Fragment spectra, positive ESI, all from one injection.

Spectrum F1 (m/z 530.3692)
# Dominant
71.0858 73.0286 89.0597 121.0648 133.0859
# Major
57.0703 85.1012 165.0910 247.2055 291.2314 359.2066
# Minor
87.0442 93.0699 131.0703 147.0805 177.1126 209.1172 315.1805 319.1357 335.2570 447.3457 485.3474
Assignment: [M+NH4]+ of C28H48O8; a weak lead is CCCCCCCCc1ccc(OCCOCCOCCOCCOCCOCCOCC=O)cc1 or something close to it. tR 7.3 min.
Assigned peaks: 57.0703 = C4H9+; 71.0858 = C5H11+; 73.0286 = C3H5O2+; 85.1012 = C6H13+; 87.0442 = C4H7O2+; 93.0699 = C7H9+; 121.0648 = C8H9O+; 131.0703 = C6H11O3+; 147.0805 = C10H11O+; 165.0910 = C10H13O2+; 209.1172 = C12H17O3+; 247.2055 = C17H27O+; 291.2314 = C19H31O2+; 315.1805 = C16H27O6+; 335.2570 = C21H35O3+; 359.2066 = C18H31O7+; 485.3474 = C27H49O7+ (CH3NO lost)

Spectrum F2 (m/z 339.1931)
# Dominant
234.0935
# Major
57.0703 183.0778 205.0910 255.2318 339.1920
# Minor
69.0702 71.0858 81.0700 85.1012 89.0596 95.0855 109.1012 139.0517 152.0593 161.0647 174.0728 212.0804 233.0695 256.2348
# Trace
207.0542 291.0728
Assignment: Ion formula probably C20H28NaO3+. This spectrum alone may not be enough to confirm it. Much of the strong signal is not assigned to this ion. tR 7.3 min.

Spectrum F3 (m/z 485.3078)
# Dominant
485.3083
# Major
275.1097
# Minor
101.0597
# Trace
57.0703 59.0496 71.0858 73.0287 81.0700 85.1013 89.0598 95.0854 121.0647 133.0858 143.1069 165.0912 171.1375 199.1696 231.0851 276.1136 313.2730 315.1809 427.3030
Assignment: Ion C24H46NaO8+, likely [M+Na]+ of C24H46O8; structure open. tR 7.3 min.
Possible structures for C24H46O8 [M+Na]+ (probability): CCCCCCCCCCCCCC(=O)OCCOCCOCCOCCOCC(=O)O (in silico) (0.11); not listed (0.89)
Assigned peaks: 57.0703 = C4H9+; 59.0496 = C3H7O+; 71.0858 = C5H11+; 73.0287 = C3H5O2+; 81.0700 = C6H9+; 85.1013 = C6H13+; 89.0598 = C4H9O2+; 95.0854 = C7H11+; 101.0597 = C5H9O2+; 121.0647 = C8H9O+; 143.1069 = C8H15O2+; 165.0912 = C10H13O2+; 171.1375 = C10H19O2+; 275.1097 = C10H20NaO7+; 313.2730 = C19H37O3+; 315.1809 = C16H27O6+; 427.3030 = C22H44NaO6+ (C2H2O2 lost); 485.3083 = C24H46NaO8+ precursor

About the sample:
Source: Homo sapiens
Instrument: Q Exactive
Study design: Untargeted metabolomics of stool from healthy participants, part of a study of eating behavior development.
Extract: ethanol-water (9:1)
Method: C18 RP-UHPLC, Q Exactive, positive mode
Clinical group: healthy
Material: stool
Study: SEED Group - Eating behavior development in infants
